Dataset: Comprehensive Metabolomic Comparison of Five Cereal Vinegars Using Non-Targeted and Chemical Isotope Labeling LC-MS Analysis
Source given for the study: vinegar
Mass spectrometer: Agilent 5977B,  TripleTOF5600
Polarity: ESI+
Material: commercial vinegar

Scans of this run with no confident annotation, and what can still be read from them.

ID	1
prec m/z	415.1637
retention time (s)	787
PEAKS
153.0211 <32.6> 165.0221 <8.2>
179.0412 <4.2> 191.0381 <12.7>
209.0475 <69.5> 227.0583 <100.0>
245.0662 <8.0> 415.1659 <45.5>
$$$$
Likely metal adduct ion. Estimated probability 0.53.

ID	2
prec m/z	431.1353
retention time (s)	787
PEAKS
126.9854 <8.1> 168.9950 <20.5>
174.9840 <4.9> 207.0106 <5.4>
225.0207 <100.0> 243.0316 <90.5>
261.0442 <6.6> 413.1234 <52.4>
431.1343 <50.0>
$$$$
Probably not a sample metabolite as such: iron adduct ion, FeC18H31O8+. Estimated probability 0.52.

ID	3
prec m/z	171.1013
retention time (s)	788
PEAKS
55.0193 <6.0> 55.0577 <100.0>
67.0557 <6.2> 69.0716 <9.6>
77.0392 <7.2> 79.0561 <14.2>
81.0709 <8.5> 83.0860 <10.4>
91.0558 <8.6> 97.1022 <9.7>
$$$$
Ion formula C9H15O3+; adduct and structure open. A better scan would help confirm this. Some main peaks are unassigned, so the spectrum may be mixed.

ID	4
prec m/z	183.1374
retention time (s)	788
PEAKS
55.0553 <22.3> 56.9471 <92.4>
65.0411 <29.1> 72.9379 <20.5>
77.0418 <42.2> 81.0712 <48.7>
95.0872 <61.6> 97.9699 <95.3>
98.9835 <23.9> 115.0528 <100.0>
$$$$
Ion C11H19O2+, likely [M+H]+ of C11H18O2; structure open. Some main peaks are unassigned, so the spectrum may be mixed.

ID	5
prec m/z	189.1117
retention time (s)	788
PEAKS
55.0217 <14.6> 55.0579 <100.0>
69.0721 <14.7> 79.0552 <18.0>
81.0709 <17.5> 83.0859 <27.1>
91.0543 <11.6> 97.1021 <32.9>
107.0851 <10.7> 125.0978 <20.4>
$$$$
Ion C9H17O4+, likely [M+H]+ of C9H16O4; structure open. Some main peaks are unassigned, so the spectrum may be mixed.

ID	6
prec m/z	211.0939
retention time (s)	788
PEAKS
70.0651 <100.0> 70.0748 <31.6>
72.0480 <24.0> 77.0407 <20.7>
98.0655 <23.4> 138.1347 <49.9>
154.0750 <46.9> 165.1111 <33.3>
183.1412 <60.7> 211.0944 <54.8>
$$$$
Precursor loses C2H8NO4P to 70.0748. By mass alone: 70.0651 C4H8N+. Commonly read as 70.0651 (proline immonium), though other structures fit.

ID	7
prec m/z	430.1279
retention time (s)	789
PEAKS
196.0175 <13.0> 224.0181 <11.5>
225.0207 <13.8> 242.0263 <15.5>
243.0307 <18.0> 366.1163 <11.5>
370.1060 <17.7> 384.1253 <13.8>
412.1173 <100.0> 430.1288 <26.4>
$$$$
Precursor loses H2O to 412.1173, CH2O2 to 384.1253.

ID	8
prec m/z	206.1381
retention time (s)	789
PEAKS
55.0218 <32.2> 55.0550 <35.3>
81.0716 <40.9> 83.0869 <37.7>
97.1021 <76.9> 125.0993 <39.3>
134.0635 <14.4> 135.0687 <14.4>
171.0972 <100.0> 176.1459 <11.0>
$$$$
Ion formula C9H20NO4+; adduct and structure open.

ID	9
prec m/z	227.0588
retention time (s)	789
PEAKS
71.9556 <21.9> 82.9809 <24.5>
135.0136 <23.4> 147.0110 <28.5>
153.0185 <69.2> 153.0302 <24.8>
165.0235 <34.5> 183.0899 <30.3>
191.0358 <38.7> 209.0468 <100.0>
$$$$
Probably not a sample metabolite as such: calcium adduct ion, CaC9H15O4+. A better scan would help confirm this. Estimated probability 0.84.

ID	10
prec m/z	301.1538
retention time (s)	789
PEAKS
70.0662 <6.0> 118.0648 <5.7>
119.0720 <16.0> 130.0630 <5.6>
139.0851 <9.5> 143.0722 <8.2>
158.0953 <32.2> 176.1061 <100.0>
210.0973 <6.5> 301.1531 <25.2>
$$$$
By mass alone: 118.0648 C8H8N+, 70.0662 C4H8N+.

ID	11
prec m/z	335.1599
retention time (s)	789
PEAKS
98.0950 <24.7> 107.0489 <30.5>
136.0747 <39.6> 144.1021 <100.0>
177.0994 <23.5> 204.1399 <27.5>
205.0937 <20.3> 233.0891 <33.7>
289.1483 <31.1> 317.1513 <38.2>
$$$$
Precursor loses H2O to 317.1513.

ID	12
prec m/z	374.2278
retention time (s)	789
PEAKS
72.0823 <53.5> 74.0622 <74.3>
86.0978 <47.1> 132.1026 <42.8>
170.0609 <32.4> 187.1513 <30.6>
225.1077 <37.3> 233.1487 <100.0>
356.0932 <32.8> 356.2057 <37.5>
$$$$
Best ion formula, uncertain: C17H32N3O6+.

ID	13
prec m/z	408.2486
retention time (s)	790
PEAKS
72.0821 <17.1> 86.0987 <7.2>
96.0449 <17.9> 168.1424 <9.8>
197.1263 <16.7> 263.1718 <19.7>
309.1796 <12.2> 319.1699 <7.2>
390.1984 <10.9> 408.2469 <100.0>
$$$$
Best ion formula, uncertain: C21H34N3O5+. A better scan would help confirm this. Estimated probability 0.87.
Possible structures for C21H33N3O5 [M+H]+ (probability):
  CCOC(=O)C(Cc1ccc(O)cc1)NC(=O)C(NC(=O)C(N)C(C)C)C(C)C (in silico) 0.08
  Tyr-Leu-Leu, CC(C)CC(NC(=O)C(CC(C)C)NC(=O)C(N)Cc1ccc(O)cc1)C(=O)O 0.03
  Tyr-Leu-Ile, CCC(C)C(NC(=O)C(CC(C)C)NC(=O)C(N)Cc1ccc(O)cc1)C(=O)O 0.03
  not listed 0.86
Peaks:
  408.2469 = C21H34N3O5+ (precursor)
  309.1796 = C16H25N2O4+
  96.0449 = C5H6NO+
  72.0821 = C4H10N+

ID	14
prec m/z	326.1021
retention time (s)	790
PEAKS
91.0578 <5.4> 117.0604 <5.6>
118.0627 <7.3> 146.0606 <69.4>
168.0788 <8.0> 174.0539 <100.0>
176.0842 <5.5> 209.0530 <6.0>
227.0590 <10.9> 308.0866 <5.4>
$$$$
Best ion formula, uncertain: C18H16NO5+. Estimated probability 0.62.
Peaks:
  227.0590 = C13H9NO3+•
  146.0606 = C9H8NO+

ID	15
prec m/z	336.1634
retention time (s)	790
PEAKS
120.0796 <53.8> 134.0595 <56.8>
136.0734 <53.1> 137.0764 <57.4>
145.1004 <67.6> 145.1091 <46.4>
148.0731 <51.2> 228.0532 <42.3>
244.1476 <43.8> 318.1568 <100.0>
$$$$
No annotation.

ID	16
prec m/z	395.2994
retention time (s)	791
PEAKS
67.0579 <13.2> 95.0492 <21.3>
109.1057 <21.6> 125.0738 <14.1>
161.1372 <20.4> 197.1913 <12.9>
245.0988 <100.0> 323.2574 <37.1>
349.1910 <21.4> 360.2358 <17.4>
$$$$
Not annotated.

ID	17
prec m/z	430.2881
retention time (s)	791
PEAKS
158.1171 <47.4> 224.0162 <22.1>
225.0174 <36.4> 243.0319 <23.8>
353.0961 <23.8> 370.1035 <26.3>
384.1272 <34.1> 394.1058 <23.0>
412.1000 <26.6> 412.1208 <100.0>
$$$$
No confident match or formula.

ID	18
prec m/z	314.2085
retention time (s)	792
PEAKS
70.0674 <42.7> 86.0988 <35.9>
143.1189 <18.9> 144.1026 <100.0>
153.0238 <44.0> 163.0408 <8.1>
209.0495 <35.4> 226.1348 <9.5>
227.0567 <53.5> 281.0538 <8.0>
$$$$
Ion C15H28N3O4+, likely [M+H]+ of C15H27N3O4; structure open. Some main peaks are unassigned, so the spectrum may be mixed.

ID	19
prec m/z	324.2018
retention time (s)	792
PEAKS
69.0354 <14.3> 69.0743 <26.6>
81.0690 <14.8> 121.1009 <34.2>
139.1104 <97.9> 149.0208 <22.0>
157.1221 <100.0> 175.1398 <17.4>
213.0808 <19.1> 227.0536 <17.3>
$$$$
Ion formula C14H30NO7+; adduct and structure open. A better scan would help confirm this.

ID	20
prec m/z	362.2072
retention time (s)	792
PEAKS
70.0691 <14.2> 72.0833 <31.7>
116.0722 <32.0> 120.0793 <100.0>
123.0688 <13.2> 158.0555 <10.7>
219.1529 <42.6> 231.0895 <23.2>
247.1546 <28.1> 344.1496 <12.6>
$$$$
Ion C19H28N3O4+, likely [M+H]+ of C19H27N3O4; structure open. Estimated probability 0.81.
Possible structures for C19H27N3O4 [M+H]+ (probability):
  Phe-Val-Pro, CC(C)C(NC(=O)C(N)Cc1ccccc1)C(=O)N1CCCC1C(=O)O 0.20
  Val-Phe-Pro, CC(C)C(N)C(=O)NC(Cc1ccccc1)C(=O)N1CCCC1C(=O)O 0.19
  CCCC(N)C(=O)NC(Cc1ccccc1)C(=O)N1CCCC1C(=O)O (in silico) 0.04
  not listed 0.57
Peaks:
  231.0895 = C13H13NO3+•
  158.0555 = C5H8N3O3+
  123.0688 = C7H9NO+•

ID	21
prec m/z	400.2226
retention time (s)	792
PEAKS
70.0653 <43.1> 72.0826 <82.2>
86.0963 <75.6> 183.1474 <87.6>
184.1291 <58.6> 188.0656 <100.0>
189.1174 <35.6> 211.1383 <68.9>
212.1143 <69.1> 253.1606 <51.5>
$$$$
By mass alone: 86.0963 C5H12N+, 70.0653 C4H8N+. Commonly read as 86.0963 (leucine or isoleucine immonium), 70.0653 (proline immonium), though other structures fit.

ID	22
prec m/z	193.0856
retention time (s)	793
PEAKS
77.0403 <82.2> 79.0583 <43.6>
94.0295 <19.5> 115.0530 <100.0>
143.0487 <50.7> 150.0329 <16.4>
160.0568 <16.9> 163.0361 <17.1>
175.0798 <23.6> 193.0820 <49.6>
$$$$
No confident match or formula.

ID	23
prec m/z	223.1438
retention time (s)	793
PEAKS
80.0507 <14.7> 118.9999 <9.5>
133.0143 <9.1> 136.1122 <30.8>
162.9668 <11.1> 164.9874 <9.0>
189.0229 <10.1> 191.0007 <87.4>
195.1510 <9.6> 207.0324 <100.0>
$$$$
Best ion formula, uncertain: C12H19N2O2+. The call may need more than this one scan. Some main peaks are unassigned, so the spectrum may be mixed.

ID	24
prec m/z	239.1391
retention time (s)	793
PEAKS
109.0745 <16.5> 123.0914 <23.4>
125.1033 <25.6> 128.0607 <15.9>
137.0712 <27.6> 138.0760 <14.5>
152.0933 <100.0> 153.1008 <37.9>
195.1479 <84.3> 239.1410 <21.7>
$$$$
By mass alone: 123.0914 C7H11N2+.

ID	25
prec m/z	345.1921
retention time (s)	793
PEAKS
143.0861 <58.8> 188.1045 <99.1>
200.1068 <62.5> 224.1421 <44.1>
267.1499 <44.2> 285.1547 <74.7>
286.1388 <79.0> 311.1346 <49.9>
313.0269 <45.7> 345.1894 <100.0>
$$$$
By mass alone: 143.0861 C11H11+.

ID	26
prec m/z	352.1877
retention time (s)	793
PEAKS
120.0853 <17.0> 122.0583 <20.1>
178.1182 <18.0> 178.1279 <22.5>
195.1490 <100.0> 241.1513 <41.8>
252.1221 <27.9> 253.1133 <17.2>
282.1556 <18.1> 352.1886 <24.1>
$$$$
Best ion formula, uncertain: C17H26N3O5+. The call may need more than this one scan. Estimated probability 0.65.
Possible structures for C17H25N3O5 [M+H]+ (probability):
  Val-Ser-Phe, CC(C)C(N)C(=O)NC(CO)C(=O)NC(Cc1ccccc1)C(=O)O 0.08
  Ser-Val-Phe, CC(C)C(NC(=O)C(N)CO)C(=O)NC(Cc1ccccc1)C(=O)O 0.04
  not listed 0.88
Peaks:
  352.1886 = C17H26N3O5+ (precursor)
  252.1221 = C13H18NO4+
  195.1490 = C11H19N2O+
  178.1182 = C6H16N3O3+

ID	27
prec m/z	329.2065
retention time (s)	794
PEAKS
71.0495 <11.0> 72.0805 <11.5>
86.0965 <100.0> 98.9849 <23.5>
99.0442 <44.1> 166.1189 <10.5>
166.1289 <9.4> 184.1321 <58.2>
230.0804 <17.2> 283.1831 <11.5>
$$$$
Ion C16H29N2O5+, likely [M+H]+ of C16H28N2O5; structure open. Likely class: Carboxylic acids and derivatives. Estimated probability 0.88.
Peaks:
  99.0442 = C5H7O2+
  86.0965 = C5H12N+
  72.0805 = C4H10N+
  71.0495 = C4H7O+

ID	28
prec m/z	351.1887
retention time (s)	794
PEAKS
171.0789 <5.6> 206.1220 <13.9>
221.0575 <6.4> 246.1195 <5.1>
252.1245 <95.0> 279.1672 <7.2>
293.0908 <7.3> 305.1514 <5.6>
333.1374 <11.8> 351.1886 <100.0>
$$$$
Ion C16H28N2NaO5+, likely [M+Na]+ of C16H28N2O5; structure open. Likely class: Carboxylic acids and derivatives. This ion alone may not settle the call. Estimated probability 0.84.
Peaks:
  351.1886 = C16H28N2NaO5+ (precursor)
  279.1672 = C13H24N2NaO3+
  252.1245 = C13H18NO4+
  171.0789 = C10H12NaO+

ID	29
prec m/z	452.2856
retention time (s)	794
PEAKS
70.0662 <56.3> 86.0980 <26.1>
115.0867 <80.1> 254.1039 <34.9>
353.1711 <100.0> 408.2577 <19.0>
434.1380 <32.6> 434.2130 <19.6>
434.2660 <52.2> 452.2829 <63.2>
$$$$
[M+H]+ of C22H37N5O5; a weak lead is CC(C)CC(NC(=O)C1CCC(=O)N1)C(=O)NC(CC(C)C)C(=O)N1CCCC1C(N)=O or something close to it. Estimated probability 0.58.
Possible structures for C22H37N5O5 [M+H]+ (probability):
  CC(C)CC(NC(=O)C1CCC(=O)N1)C(=O)NC(CC(C)C)C(=O)N1CCCC1C(N)=O 0.58
  not listed 0.42
Peaks:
  452.2829 = C22H38N5O5+ (precursor)
  353.1711 = C15H23N5O5+•
  254.1039 = C12H16NO5+
  115.0867 = C5H11N2O+
  70.0662 = C4H8N+

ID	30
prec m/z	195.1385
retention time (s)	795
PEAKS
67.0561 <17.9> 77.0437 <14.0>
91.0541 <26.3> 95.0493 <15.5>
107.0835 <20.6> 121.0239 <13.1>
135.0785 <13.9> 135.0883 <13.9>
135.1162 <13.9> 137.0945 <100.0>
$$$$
Best ion formula, uncertain: C12H19O2+. Some main peaks are unassigned, so the spectrum may be mixed.

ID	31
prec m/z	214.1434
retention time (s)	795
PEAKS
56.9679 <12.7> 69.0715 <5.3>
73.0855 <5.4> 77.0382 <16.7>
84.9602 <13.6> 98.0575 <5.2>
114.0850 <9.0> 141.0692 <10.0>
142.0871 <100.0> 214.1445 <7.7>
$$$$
Ion C11H20NO3+, likely [M+H]+ of C11H19NO3; structure open. Estimated probability 0.78.
Possible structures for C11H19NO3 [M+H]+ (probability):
  4-methyl-6-(2-oxobutyl)piperidine-2-carboxylic acid, CCC(=O)CC1CC(C)CC(C(=O)O)N1 0.14
  not listed 0.86
Peaks:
  214.1445 = C11H20NO3+ (precursor)
  142.0871 = C7H12NO2+
  77.0382 = C6H5+

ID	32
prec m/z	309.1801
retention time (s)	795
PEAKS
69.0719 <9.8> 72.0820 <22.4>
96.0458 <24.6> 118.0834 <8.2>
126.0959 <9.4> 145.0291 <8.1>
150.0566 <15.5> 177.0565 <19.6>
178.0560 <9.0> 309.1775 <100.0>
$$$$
By mass alone: 96.0458 C5H6NO+, 72.0820 C4H10N+. Formula candidates: C16H25N2O4+ (29% of fragment height).

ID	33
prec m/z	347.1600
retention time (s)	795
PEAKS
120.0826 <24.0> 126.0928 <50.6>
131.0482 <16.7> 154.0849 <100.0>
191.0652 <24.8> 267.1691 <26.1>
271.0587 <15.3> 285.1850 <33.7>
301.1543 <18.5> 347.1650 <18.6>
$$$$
Best ion formula, uncertain: C18H23N2O5+. A better scan would help confirm this.

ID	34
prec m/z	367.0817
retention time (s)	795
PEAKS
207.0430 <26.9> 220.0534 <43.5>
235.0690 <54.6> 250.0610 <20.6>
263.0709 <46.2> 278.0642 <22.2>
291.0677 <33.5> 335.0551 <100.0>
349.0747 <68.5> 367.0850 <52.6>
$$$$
Precursor loses CH4O to 335.0551.
